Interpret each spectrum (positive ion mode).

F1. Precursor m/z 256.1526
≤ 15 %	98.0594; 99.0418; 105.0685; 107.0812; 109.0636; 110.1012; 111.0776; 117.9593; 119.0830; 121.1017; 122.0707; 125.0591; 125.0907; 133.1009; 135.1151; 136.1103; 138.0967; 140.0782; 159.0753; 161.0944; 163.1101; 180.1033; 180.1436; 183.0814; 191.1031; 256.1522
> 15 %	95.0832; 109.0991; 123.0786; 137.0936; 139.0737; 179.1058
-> Small ions: 122.0707 C6H8N3+, 107.0812 C3H11N2O2+. It comes off at 11.8 min.

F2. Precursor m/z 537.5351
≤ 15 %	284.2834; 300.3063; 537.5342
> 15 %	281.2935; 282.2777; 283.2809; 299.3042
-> [M+H]+ of C34H68N2O2; a weak lead is N-[2-(hexadecanoylamino)ethyl]hexadecanamide, CCCCCCCCCCCCCCCC(=O)NCCNC(=O)CCCCCCCCCCCCCCC or something close to it. It comes off at 11.8 min.
Ranked candidates for C34H68N2O2 [M+H]+: N-[2-(hexadecanoylamino)ethyl]hexadecanamide, CCCCCCCCCCCCCCCC(=O)NCCNC(=O)CCCCCCCCCCCCCCC (0.68) | none of these (0.32)
Peaks: 281.2935 C18H37N2+ | 282.2777 C18H36NO+ | 299.3042 C18H39N2O+ | 537.5342 precursor

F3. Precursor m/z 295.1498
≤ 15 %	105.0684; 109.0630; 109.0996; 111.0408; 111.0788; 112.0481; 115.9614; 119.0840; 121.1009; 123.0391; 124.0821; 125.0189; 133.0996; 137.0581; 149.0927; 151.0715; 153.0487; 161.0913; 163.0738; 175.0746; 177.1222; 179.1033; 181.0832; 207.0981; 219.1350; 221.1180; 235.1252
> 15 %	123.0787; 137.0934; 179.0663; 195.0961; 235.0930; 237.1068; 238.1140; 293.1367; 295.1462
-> Tentative composition C14H24NaO5+. A better scan would help confirm this. It comes off at 11.8 min.

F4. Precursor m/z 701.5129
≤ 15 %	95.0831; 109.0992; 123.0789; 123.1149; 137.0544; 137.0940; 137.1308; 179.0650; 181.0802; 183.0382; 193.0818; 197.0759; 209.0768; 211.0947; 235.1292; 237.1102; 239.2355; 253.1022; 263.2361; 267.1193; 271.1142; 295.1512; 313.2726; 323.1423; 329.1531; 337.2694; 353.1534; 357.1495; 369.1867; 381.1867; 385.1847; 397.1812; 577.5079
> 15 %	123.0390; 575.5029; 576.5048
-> [M+H]+ of C39H73O8P; a weak lead is CCCCCC=CCC=CCCCCCCCC(=O)OCC(COP(=O)(O)OCC)OC(=O)CCCCCCCCCCCCCCC or something close to it. It comes off at 11.9 min.
Ranked candidates for C39H73O8P [M+H]+: 1-palmitoyl-2-linoleoyl-glycero-3-phosphoethanol, CCCCCC=CCC=CCCCCCCCC(=O)OC(COC(=O)CCCCCCCCCCCCCCC)COP(=O)(O)OCC (0.30) | CCCCCC=CCC=CCCCCCCCC(=O)OCC(COP(=O)(O)OCC)OC(=O)CCCCCCCCCCCCCCC (0.08) | CCCCCCCC=CCCCCCCCC(=O)OCC(COP(=O)(O)OCC)OC(=O)CCCCCCCC=CCCCCCCC (0.05) | CCCCCCC=CCC=CCCCCCCCC(=O)OC(COC(=O)CCCCCCCCCCCCCC)COP(=O)(O)OCC (0.04) | CCCC=CCCCCCCCC(=O)OCC(COP(=O)(O)OCC)OC(=O)CCCCCCCCCC=CCCCCCCCCC (0.04) | none of these (0.49)
Peaks: 239.2355 C16H31O+ | 263.2361 C18H31O+ | 313.2726 C19H37O3+ | 575.5029 C37H67O4+

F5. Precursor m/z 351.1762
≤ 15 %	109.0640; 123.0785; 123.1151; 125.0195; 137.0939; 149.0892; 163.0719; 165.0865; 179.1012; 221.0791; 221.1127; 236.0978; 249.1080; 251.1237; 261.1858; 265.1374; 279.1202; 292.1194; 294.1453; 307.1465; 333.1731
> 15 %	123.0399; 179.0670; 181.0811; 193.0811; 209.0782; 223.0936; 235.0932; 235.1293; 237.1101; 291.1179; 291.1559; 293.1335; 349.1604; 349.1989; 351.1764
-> Ion C17H28NaO6+, likely [M+Na]+ of C17H28O6; structure open. It comes off at 12.1 min.

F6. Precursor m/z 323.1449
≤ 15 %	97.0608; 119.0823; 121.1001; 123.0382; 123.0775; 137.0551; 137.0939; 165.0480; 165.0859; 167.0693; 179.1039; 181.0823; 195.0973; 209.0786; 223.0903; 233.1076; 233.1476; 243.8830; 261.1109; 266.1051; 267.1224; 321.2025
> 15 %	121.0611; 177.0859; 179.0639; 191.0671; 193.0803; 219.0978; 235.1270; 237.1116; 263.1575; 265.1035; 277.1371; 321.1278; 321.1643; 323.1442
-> Tentative composition C15H24NaO6+. A better scan would help confirm this. It comes off at 12.1 min.

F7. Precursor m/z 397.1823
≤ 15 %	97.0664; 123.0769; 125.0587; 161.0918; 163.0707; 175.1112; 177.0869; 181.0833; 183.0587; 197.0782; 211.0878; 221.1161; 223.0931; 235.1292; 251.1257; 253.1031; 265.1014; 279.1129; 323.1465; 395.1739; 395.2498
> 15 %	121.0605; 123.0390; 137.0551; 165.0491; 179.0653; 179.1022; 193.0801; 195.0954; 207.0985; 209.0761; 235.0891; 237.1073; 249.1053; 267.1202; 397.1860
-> Tentative composition C18H30NaO8+. A better scan would help confirm this. Some main peaks are unassigned, so the spectrum may be mixed. It comes off at 12.1 min.

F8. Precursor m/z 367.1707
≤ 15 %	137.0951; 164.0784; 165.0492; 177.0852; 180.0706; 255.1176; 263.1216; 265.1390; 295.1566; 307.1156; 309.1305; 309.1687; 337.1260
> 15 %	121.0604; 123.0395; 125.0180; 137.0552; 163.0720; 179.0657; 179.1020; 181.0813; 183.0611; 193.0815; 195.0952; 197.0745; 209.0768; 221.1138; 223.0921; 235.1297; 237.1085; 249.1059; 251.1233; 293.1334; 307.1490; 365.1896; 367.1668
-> Mass differences fit C2H4O2 to 307.1490. It comes off at 12.3 min.

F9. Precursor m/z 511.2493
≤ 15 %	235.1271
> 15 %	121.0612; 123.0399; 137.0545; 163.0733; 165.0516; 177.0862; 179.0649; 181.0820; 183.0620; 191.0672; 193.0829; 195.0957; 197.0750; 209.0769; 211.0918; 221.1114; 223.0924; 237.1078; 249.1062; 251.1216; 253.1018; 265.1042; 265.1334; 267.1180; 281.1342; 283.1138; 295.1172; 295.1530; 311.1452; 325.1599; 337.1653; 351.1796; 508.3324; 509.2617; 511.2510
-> Tentative composition C22H35N6O8+. This spectrum alone may not be enough to confirm it. It comes off at 12.3 min.
Peaks: 211.0918 C6H15N2O6+ | 265.1334 C17H17N2O+ | 295.1172 C15H19O6+ | 511.2510 precursor

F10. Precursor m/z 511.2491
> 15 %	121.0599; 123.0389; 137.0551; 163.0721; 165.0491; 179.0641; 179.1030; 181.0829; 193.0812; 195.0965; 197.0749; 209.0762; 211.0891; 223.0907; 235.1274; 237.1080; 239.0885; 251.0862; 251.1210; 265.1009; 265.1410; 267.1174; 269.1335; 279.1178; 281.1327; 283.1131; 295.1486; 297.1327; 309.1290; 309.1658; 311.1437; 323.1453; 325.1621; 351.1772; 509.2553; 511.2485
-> Tentative composition C22H35N6O8+. This spectrum alone may not be enough to confirm it. It comes off at 12.3 min.
Peaks: 297.1327 C15H21O6+ | 511.2485 precursor

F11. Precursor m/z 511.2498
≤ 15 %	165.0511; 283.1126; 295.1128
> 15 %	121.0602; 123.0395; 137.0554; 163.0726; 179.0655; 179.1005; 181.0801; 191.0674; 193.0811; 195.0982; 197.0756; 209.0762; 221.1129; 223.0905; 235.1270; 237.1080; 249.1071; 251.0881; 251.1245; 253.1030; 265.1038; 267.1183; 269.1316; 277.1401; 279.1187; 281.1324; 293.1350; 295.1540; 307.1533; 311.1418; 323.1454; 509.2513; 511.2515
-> Tentative composition C22H35N6O8+. This spectrum alone may not be enough to confirm it. It comes off at 12.5 min.
Ranked candidates for C22H34N6O8 [M+H]+: CC(NC(=O)C1CCCN1C(=O)CNC(=O)C1CC(O)CN1C(=O)C1CCCN1C(=O)CN)C(=O)O (0.45) | none of these (0.55)
Peaks: 249.1071 C9H17N2O6+ | 283.1126 C9H19N2O8+ | 295.1128 C10H19N2O8+ | 511.2515 precursor

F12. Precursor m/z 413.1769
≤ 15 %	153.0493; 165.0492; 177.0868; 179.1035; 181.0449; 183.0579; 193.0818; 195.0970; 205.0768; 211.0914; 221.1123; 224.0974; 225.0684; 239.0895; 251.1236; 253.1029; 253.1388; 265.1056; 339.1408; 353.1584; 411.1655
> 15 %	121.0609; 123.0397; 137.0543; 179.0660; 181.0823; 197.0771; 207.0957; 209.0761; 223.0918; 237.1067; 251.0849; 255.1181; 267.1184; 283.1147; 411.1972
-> Not annotated. It comes off at 12.6 min.

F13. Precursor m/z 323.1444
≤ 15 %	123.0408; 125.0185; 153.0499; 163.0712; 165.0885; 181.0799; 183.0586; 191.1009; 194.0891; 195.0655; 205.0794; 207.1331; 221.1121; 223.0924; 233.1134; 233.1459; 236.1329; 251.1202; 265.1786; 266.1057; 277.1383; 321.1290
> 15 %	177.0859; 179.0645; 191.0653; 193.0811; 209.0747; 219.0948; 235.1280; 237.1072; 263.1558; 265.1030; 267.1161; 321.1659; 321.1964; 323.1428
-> Mass differences fit CH2O2 to 277.1383. It comes off at 12.7 min.

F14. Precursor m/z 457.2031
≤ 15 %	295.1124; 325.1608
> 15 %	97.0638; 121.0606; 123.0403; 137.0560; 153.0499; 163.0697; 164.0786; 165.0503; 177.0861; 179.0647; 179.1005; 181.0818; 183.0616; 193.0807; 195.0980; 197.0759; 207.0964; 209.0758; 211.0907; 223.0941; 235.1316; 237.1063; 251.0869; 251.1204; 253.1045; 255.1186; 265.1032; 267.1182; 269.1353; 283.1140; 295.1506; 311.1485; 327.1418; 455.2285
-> Mass differences fit C5H8O4 to 325.1608. It comes off at 12.7 min.

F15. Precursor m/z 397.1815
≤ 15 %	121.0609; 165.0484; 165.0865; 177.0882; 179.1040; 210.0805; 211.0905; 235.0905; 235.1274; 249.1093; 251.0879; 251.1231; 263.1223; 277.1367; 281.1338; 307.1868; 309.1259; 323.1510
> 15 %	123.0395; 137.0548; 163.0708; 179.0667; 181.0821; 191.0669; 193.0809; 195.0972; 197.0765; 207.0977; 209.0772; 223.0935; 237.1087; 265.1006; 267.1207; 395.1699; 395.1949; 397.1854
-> Tentative composition C18H30NaO8+. A better scan would help confirm this. It comes off at 12.7 min.

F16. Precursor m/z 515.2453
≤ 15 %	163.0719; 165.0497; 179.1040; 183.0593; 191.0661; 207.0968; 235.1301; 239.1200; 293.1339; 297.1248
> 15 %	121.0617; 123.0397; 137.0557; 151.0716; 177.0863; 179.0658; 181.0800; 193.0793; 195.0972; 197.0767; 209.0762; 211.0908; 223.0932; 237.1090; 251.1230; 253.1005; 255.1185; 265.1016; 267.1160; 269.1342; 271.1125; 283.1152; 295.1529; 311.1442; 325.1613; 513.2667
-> Tentative composition C21H35N6O9+. This spectrum alone may not be enough to confirm it. It comes off at 12.7 min.
Peaks: 191.0661 C6H11N2O5+ | 207.0968 C7H15N2O5+

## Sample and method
Mass spectrometer: maXis
Run details: blank or medium control
Sample metadata: method: C18 reverse phase UHPLC, ESI positive, Bruker maXis impact HD
Study: GFOP - Food - Beverage - Data set 1
Keywords: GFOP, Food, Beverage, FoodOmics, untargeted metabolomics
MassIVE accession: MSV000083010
